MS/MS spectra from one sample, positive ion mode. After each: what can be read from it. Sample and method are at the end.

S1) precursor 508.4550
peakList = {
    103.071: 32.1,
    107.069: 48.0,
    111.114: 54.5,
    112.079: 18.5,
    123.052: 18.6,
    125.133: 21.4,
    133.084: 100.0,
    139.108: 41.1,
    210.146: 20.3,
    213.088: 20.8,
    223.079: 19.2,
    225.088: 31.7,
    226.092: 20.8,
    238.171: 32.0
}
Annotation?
Low-mass fragments fit 125.133 C9H17+, 107.069 C4H11O3+. No confident formula. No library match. It comes off at 1492 s.

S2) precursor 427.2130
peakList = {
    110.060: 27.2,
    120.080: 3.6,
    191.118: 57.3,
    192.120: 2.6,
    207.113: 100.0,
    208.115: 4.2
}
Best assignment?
[M+H]+ of C23H27FN4O3, probably Paliperidone, Cc1nc2n(c(=O)c1CCN1CCC(c3noc4cc(F)ccc34)CC1)CCCC2O. It comes off at 543 s.
Ranked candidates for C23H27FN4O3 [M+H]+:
Paliperidone, Cc1nc2n(c(=O)c1CCN1CCC(c3noc4cc(F)ccc34)CC1)CCCC2O, p=75%
7-Hydroxyrisperidone, Cc1nc2n(c(=O)c1CCN1CCC(c3noc4cc(F)ccc34)CC1)CC(O)CC2, p=11%
Cc1c(CCN2CCC(c3noc4cc(F)ccc34)CC2)c(=O)n2c([n+]1[O-])CCCC2, p=4%
something else, p=10%

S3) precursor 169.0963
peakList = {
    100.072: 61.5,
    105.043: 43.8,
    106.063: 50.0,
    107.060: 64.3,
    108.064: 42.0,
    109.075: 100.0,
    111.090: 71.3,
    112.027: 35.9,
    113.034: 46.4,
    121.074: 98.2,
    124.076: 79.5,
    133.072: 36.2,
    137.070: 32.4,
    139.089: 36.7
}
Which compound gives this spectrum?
Ion C8H13N2O2+, likely [M+H]+ of C8H12N2O2; structure open. It comes off at 154 s.
Assigned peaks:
137.070 C7H9N2O+
124.076 C7H10NO+
113.034 C4H5N2O2+
111.090 C6H11N2+
109.075 C6H9N2+
107.060 C6H7N2+
105.043 C6H5N2+

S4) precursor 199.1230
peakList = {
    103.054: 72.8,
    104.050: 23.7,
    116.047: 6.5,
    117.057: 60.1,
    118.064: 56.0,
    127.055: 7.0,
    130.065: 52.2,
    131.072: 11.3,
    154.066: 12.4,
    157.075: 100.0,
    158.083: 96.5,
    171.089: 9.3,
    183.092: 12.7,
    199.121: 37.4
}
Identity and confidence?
Best ion formula, uncertain: C13H15N2+. This spectrum alone may not be enough to confirm it. It comes off at 439 s.
Assigned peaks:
199.121 C13H15N2+ (precursor)
183.092 C12H11N2+
157.075 C10H9N2+
130.065 C9H8N+
127.055 C10H7+
118.064 C8H8N+
104.050 C7H6N+
103.054 C8H7+

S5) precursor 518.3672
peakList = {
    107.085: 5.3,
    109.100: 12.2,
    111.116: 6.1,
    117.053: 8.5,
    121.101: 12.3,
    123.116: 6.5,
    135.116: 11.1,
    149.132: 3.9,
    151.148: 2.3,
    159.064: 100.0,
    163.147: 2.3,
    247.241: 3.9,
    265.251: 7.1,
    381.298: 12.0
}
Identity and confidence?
Tentatively 2,3-diacetyloxypropyl 10-acetyloxyoctadecanoate, CCCCCCCCC(CCCCCCCCC(=O)OCC(COC(C)=O)OC(C)=O)OC(C)=O or a related isomer (C27H48O8, [M+NH4]+). It comes off at 1263 s.
Assigned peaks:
381.298 C23H41O4+
265.251 C18H33O+
159.064 C7H11O4+
135.116 C10H15+
123.116 C9H15+
121.101 C9H13+
117.053 C5H9O3+
111.116 C8H15+
109.100 C8H13+
107.085 C8H11+
Ranked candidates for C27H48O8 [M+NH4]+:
2,3-diacetyloxypropyl 12-acetyloxyoctadecanoate, CCCCCCC(CCCCCCCCCCC(=O)OCC(COC(C)=O)OC(C)=O)OC(C)=O, p=23%
CCCCCCCC(CCCCCCCCCC(=O)OCC(COC(C)=O)OC(C)=O)OC(C)=O, p=8%
2,3-diacetyloxypropyl 10-acetyloxyoctadecanoate, CCCCCCCCC(CCCCCCCCC(=O)OCC(COC(C)=O)OC(C)=O)OC(C)=O, p=8%
2,3-diacetyloxypropyl 9-acetyloxyoctadecanoate, CCCCCCCCCC(CCCCCCCC(=O)OCC(COC(C)=O)OC(C)=O)OC(C)=O, p=7%
1,3-diacetyloxypropan-2-yl 12-acetyloxyoctadecanoate, CCCCCCC(CCCCCCCCCCC(=O)OC(COC(C)=O)COC(C)=O)OC(C)=O, p=5%
something else, p=49%

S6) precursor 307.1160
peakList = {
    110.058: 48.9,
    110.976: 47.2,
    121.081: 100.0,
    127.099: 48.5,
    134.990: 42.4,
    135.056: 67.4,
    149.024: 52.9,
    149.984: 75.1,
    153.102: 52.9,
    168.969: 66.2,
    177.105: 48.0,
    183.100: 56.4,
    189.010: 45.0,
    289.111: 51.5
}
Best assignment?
Best ion formula, uncertain: C15H16N4NaO2+. Another ion of the same compound would help confirm this. Much of the strong signal is not assigned to this ion. It comes off at 300 s.

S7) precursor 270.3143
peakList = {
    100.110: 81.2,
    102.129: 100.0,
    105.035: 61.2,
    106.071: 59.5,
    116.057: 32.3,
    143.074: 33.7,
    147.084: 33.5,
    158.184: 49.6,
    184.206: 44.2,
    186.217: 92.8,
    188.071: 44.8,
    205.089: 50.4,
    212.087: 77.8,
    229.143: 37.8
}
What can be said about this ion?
Best ion formula, uncertain: C18H40N+. Much of the strong signal is not assigned to this ion. It comes off at 881 s.

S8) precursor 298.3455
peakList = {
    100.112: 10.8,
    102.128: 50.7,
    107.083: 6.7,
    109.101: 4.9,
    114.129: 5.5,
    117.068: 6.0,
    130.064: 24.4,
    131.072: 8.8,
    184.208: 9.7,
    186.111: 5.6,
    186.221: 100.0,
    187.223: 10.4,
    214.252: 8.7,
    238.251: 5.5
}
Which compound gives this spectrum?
Best ion formula, uncertain: C20H44N+. It comes off at 972 s.
Assigned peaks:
214.252 C14H32N+
186.221 C12H28N+
102.128 C6H16N+
100.112 C6H14N+

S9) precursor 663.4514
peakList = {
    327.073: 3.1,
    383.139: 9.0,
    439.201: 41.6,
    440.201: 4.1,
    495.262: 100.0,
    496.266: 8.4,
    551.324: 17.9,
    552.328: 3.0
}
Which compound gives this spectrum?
Tentative formulas, best first: C35H69O7P2+, score 0.20. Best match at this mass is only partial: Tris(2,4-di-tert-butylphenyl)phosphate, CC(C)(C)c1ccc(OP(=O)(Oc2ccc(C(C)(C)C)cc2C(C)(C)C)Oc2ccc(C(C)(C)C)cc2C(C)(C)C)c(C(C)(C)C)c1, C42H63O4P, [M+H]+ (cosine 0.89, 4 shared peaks). It comes off at 1423 s.

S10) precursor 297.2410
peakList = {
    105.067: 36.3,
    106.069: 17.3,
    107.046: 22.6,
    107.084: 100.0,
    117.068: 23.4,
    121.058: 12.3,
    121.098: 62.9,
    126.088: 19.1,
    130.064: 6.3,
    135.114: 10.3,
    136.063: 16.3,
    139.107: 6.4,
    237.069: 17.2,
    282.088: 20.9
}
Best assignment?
Best ion formula, uncertain: C18H33O3+. Much of the strong signal is not assigned to this ion. It comes off at 1070 s.

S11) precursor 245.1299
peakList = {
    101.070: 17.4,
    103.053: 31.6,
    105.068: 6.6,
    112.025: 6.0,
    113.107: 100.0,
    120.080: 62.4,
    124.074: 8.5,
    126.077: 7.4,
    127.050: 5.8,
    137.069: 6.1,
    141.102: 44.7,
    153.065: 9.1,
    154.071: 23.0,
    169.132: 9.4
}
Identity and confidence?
Tentatively cyclo(L-Phe-D-Pro), O=C1NC(Cc2ccccc2)C(=O)N2CCCC12 or a related isomer (C14H16N2O2, [M+H]+). It comes off at 476 s.
Assigned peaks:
153.065 C7H9N2O2+
141.102 C7H13N2O+
127.050 C5H7N2O2+
120.080 C8H10N+
113.107 C6H13N2+
103.053 C8H7+
101.070 C4H9N2O+
Ranked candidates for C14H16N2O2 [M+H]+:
cyclo(L-Phe-D-Pro), O=C1NC(Cc2ccccc2)C(=O)N2CCCC12, p=65%
something else, p=35%

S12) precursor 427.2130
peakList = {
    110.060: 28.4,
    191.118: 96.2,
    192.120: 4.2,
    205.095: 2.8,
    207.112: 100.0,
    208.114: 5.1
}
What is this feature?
[M+H]+ of C23H27FN4O3, probably Paliperidone, Cc1nc2n(c(=O)c1CCN1CCC(c3noc4cc(F)ccc34)CC1)CCCC2O. It comes off at 540 s.
Ranked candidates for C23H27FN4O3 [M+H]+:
Paliperidone, Cc1nc2n(c(=O)c1CCN1CCC(c3noc4cc(F)ccc34)CC1)CCCC2O, p=75%
7-Hydroxyrisperidone, Cc1nc2n(c(=O)c1CCN1CCC(c3noc4cc(F)ccc34)CC1)CC(O)CC2, p=11%
Cc1c(CCN2CCC(c3noc4cc(F)ccc34)CC2)c(=O)n2c([n+]1[O-])CCCC2, p=4%
something else, p=10%

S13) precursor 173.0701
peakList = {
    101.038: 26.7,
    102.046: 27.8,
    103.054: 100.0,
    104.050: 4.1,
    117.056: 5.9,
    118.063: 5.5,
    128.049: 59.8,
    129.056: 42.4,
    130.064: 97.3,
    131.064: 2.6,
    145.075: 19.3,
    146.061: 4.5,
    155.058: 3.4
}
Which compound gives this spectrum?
Tentatively quinoline-4-carboxamide, NC(=O)c1ccnc2ccccc12 (C10H8N2O, [M+H]+). It comes off at 183 s.
Assigned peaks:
145.075 C9H9N2+
130.064 C9H8N+
128.049 C9H6N+
118.063 C8H8N+
103.054 C8H7+
101.038 C8H5+
Ranked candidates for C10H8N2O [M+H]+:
quinoline-4-carboxamide, NC(=O)c1ccnc2ccccc12, p=53%
something else, p=47%

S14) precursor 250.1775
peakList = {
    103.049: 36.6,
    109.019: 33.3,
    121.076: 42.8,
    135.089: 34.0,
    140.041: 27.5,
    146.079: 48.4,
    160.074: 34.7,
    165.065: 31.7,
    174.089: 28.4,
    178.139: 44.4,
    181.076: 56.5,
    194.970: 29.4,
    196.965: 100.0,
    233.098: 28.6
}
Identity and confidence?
No confident formula. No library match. It comes off at 697 s.

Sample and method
Organism listed for the study: Environmental
MS platform: Agilent 6545 LC/Q-TOF
Treatment: Paliperidone
Medium: GAM medium
Data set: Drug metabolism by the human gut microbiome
Keywords: Human microbiome, drug metabolism
Repository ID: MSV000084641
